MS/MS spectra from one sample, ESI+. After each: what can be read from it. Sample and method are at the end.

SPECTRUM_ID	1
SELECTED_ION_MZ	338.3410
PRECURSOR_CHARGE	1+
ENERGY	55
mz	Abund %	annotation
55.0187	10	C3H3O+
55.0550	85	C4H7+
57.0707	76	C4H9+
67.0549	29	C5H7+
69.0705	100	C5H9+
71.0861	33	C5H11+
72.0814	9	C4H10N+
79.0546	20	C6H7+
81.0704	41	C6H9+
83.0860	60	C6H11+
85.1017	15	C6H13+
86.0604	13	C4H8NO+
93.0369	23
93.0702	25	C7H9+
95.0858	34	C7H11+
97.0650	20	C6H9O+
97.1014	35	C7H13+
100.0759	15	C5H10NO+
107.0858	19	C8H11+
109.1013	11	C8H13+
111.0807	11	C7H11O+
121.1010	14	C9H13+
Annotation: A weak lead: FA 22:1 amide, C22H43NO, [M+H]+. (p = 0.50). Retention 709 s.

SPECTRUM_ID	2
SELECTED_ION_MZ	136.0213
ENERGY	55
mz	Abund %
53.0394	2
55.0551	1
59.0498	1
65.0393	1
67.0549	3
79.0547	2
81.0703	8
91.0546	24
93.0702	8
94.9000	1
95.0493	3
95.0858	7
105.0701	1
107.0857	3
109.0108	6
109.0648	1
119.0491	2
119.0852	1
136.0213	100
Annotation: Best ion formula, uncertain: C7H6NS+. Retention 710 s.

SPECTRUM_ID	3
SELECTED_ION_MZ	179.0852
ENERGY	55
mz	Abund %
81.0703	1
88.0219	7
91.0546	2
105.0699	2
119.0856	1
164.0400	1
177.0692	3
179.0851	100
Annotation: Best ion formula, uncertain: C14H11+. Retention 709 s.

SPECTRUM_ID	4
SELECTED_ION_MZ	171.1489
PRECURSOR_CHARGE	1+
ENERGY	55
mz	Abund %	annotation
55.0551	29	C4H7+ (loss of C5H12N2O)
72.0451	100	C3H6NO+ (loss of C6H13N)
83.0860	26	C6H11+ (loss of C3H8N2O)
89.0713	40	C3H9N2O+ (loss of C6H10)
171.1493	8	C9H19N2O+ (precursor)
Annotation: C9H19N2O+; most likely C9H18N2O as [M+H]+. No structure assigned. (p = 0.88). Retention 718 s.
Structure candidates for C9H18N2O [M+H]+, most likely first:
3-Cyclohexyl-1,1-dimethylurea, CN(C)C(=O)NC1CCCCC1 (0.27)
not listed (0.73)

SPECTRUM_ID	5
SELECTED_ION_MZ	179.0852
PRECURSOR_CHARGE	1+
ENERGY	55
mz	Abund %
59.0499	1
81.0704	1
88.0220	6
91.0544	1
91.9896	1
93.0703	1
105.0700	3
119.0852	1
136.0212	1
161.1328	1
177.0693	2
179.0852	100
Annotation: Composition C14H11+; not identified further. Retention 719 s.

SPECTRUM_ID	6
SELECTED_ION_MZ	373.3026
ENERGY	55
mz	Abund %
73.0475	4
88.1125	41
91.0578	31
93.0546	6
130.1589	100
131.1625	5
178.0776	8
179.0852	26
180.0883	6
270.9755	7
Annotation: Small ions: 130.1589 C8H20N+, 93.0546 C3H9O3+, 88.1125 C5H14N+. Retention 712 s.

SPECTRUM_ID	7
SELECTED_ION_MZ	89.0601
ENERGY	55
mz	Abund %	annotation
61.0292	100	C2H5O2+ (loss of C2H4)
72.0452	14
87.0044	7
Annotation: C4H9O2+; most likely C4H8O2 as [M+H]+. No structure assigned. (p = 0.72). Retention 711 s.
Structure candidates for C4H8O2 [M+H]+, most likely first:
Ethyl acetate, CCOC(C)=O (0.24)
2-methyloxetan-2-ol, CC1(O)CCO1 (0.05)
2-methoxy-3-methyloxirane, COC1OC1C (0.04)
not listed (0.67)

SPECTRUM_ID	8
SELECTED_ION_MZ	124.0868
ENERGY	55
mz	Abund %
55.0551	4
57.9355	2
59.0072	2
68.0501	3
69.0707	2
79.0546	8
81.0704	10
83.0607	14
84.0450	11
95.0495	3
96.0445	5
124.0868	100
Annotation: Composition C6H10N3+; not identified further. Retention 711 s.

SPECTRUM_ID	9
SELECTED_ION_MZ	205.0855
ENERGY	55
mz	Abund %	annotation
57.0706	9	C4H9+ (loss of C8H4O3)
65.0392	16	C5H5+ (loss of C7H8O3)
88.0219	5
93.0338	5	C6H5O+ (loss of C6H8O2)
121.0284	30	C7H5O2+ (loss of C5H8O)
121.0394	6
149.0230	100	C8H5O3+ (loss of C4H8)
150.0263	7
Annotation: [M+H-H2O]+ of C12H14O4; probably Monobutyl phthalate, CCCCOC(=O)c1ccccc1C(=O)O or a near isomer. Class: Benzene and substituted derivatives. (p = 0.87). Retention 706 s.
Structure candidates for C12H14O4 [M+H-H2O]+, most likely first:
Monobutyl phthalate, CCCCOC(=O)c1ccccc1C(=O)O (0.45)
not listed (0.55)

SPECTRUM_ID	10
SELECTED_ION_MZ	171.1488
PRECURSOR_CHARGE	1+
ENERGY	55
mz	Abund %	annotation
55.0551	32	C4H7+ (loss of C5H12N2O)
69.0706	4	C5H9+ (loss of C4H10N2O)
72.0450	100	C3H6NO+ (loss of C6H13N)
83.0860	26	C6H11+ (loss of C3H8N2O)
89.0713	42	C3H9N2O+ (loss of C6H10)
171.1483	6	C9H19N2O+ (precursor)
Annotation: C9H19N2O+; most likely C9H18N2O as [M+H]+. No structure assigned. (p = 0.89). Retention 707 s.
Structure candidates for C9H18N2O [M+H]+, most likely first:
3-Cyclohexyl-1,1-dimethylurea, CN(C)C(=O)NC1CCCCC1 (0.27)
not listed (0.73)

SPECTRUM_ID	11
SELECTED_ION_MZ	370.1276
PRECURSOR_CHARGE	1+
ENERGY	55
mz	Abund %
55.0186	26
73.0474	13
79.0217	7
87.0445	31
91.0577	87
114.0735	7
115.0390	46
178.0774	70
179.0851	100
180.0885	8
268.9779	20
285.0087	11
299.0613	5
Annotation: Small ions: 115.0390 C5H7O3+, 87.0445 C4H7O2+. Retention 712 s.

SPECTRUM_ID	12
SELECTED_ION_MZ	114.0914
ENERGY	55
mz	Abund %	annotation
55.0187	6	C3H3O+ (loss of C3H9N)
55.0550	10	C4H7+ (loss of C2H5NO)
59.0499	3	C3H7O+ (loss of C3H5N)
67.0549	3	C5H7+ (loss of CH5NO)
68.0501	1	C4H6N+ (loss of C2H6O)
69.0454	2
69.0705	13	C5H9+ (loss of CH3NO)
72.0814	2	C4H10N+ (loss of C2H2O)
72.9378	5
73.0475	2
73.0655	3	C4H9O+ (loss of C2H3N)
74.0607	1	C3H8NO+ (loss of C3H4)
79.0548	12	C6H7+ (loss of H2O + NH3)
86.0969	1	C5H12N+ (loss of CO)
87.0444	3
90.9480	3
91.0577	8
95.0859	2
96.0448	2
96.0810	7	C6H10N+ (loss of H2O)
97.0650	3	C6H9O+ (loss of NH3)
114.0914	100	C6H12NO+ (precursor)
Annotation: C6H12NO+; most likely C6H11NO as [M+H]+. No structure assigned. (p = 0.84). Retention 717 s.
Structure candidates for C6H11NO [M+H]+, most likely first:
Caprolactam, OC1=NCCCCC1 (0.29)
not listed (0.71)

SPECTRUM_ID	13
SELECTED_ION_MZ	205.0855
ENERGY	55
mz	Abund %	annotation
57.0707	9	C4H9+ (loss of C8H4O3)
65.0393	16	C5H5+ (loss of C7H8O3)
88.0219	4
93.0338	5	C6H5O+ (loss of C6H8O2)
111.0442	4	C6H7O2+ (loss of C6H6O)
121.0284	33	C7H5O2+ (loss of C5H8O)
121.0394	6
149.0231	100	C8H5O3+ (loss of C4H8)
150.0264	6
Annotation: [M+H-H2O]+ of C12H14O4; probably Monobutyl phthalate, CCCCOC(=O)c1ccccc1C(=O)O or a near isomer. Class: Benzene and substituted derivatives. (p = 0.87). Retention 716 s.
Structure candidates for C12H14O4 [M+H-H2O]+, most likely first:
Monobutyl phthalate, CCCCOC(=O)c1ccccc1C(=O)O (0.45)
not listed (0.55)

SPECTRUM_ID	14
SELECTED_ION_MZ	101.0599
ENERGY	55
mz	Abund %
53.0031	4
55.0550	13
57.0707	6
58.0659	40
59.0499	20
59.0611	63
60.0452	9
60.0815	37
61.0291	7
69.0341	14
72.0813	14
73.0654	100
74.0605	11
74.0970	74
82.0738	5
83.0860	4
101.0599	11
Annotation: Best ion formula, uncertain: C5H9O2+. Much of the strong signal is not assigned to this ion. Retention 705 s.

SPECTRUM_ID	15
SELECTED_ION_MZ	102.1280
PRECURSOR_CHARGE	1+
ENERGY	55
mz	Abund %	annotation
58.0659	9	C3H8N+ (loss of C3H8)
59.0499	1
59.0612	4
60.0452	1
60.0816	9	C3H10N+ (loss of C3H6)
61.0291	1
72.0813	3	C4H10N+ (loss of C2H6)
73.0654	5
74.0606	3
74.0970	21	C4H12N+ (loss of C2H4)
102.1280	100	C6H16N+ (precursor)
Annotation: Best ion formula, uncertain: C6H16N+. (p = 0.68). Retention 713 s.
Structure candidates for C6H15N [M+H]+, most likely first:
Triethylamine, CCN(CC)CC (0.37)
not listed (0.63)

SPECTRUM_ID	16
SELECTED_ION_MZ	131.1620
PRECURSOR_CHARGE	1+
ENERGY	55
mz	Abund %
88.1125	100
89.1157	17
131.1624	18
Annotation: Composition C8H20N+; not identified further. Class: Organonitrogen compounds. The selected precursor is its M+1 isotope peak. (p = 0.98). Retention 706 s.

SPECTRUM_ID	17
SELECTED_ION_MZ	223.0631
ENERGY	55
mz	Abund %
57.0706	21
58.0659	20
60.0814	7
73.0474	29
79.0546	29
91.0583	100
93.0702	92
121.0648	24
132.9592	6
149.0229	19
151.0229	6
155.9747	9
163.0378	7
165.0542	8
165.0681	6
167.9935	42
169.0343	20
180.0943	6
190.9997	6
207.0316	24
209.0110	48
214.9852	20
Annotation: Small ions: 121.0648 C8H9O+, 93.0702 C7H9+, 79.0546 C6H7+. Retention 711 s.

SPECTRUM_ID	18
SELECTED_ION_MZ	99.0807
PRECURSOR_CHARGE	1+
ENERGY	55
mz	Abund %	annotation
55.0550	18	C4H7+ (loss of C2H4O)
57.0343	5	C3H5O+ (loss of C3H6)
58.0659	5
79.0547	29
81.0704	100	C6H9+ (loss of H2O)
82.0737	5
99.0807	16	C6H11O+ (precursor)
Annotation: C6H11O+; most likely C6H10O as [M+H]+. No structure assigned. (p = 0.78). Retention 710 s.
Structure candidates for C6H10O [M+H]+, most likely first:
Cyclohexanone, O=C1CCCCC1 (0.25)
3-methylcyclopentanone, CC1CCC(=O)C1 (0.08)
4-hexen-3-one, CC=CC(=O)CC (0.07)
not listed (0.60)

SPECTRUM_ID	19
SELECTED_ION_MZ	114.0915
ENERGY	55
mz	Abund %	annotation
55.0187	7	C3H3O+ (loss of C3H9N)
55.0551	12	C4H7+ (loss of C2H5NO)
59.0499	4	C3H7O+ (loss of C3H5N)
67.0549	3	C5H7+ (loss of CH5NO)
68.0502	1	C4H6N+ (loss of C2H6O)
69.0454	2
69.0706	13	C5H9+ (loss of CH3NO)
71.0496	1	C4H7O+ (loss of C2H5N)
72.0814	2	C4H10N+ (loss of C2H2O)
72.9377	6
73.0474	2
73.0654	3	C4H9O+ (loss of C2H3N)
79.0548	12	C6H7+ (loss of H2O + NH3)
87.0446	3
90.9479	3
91.0578	7
95.0859	2
96.0448	2
96.0810	9	C6H10N+ (loss of H2O)
97.0650	3	C6H9O+ (loss of NH3)
108.9583	1
114.0914	100	C6H12NO+ (precursor)
Annotation: [M+H]+ of C6H11NO; best candidate, uncertain: Caprolactam, OC1=NCCCCC1. (p = 0.68). Retention 707 s.
Structure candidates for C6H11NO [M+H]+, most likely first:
Caprolactam, OC1=NCCCCC1 (0.68)
Cyclohexanone oxime, ON=C1CCCCC1 (0.07)
not listed (0.25)

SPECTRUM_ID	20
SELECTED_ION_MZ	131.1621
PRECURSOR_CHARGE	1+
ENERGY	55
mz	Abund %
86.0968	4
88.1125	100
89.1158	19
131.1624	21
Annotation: Composition C8H20N+; not identified further. Class: Organonitrogen compounds. The selected precursor is its M+1 isotope peak. (p = 0.98). Retention 717 s.

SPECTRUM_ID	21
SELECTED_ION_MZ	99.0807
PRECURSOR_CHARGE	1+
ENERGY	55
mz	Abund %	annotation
55.0551	19	C4H7+ (loss of C2H4O)
57.0343	5	C3H5O+ (loss of C3H6)
58.0659	5
79.0548	27
81.0704	100	C6H9+ (loss of H2O)
82.0737	5
99.0807	17	C6H11O+ (precursor)
Annotation: C6H11O+; most likely C6H10O as [M+H]+. No structure assigned. (p = 0.78). Retention 720 s.
Structure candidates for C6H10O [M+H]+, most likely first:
Cyclohexanone, O=C1CCCCC1 (0.25)
3-methylcyclopentanone, CC1CCC(=O)C1 (0.08)
4-hexen-3-one, CC=CC(=O)CC (0.07)
not listed (0.60)

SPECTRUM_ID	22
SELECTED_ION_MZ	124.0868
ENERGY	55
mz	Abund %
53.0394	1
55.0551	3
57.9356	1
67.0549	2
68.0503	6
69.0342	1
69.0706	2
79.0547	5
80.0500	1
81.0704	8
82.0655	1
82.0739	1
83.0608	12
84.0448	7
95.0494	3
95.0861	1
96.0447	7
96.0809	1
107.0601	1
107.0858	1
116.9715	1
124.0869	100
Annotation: Best ion formula, uncertain: C6H10N3+. Retention 720 s.

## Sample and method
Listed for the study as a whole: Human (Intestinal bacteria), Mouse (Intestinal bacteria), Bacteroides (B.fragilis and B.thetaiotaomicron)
Mass spectrometer: Thermo Q-Exactive HF
This injection: time: 24 h; method: Fmoc-derivatization-LC-HRMS; material: microbial cells; treatment: 13C-labelled inulin tracer; sample source: mouse feces
Dataset: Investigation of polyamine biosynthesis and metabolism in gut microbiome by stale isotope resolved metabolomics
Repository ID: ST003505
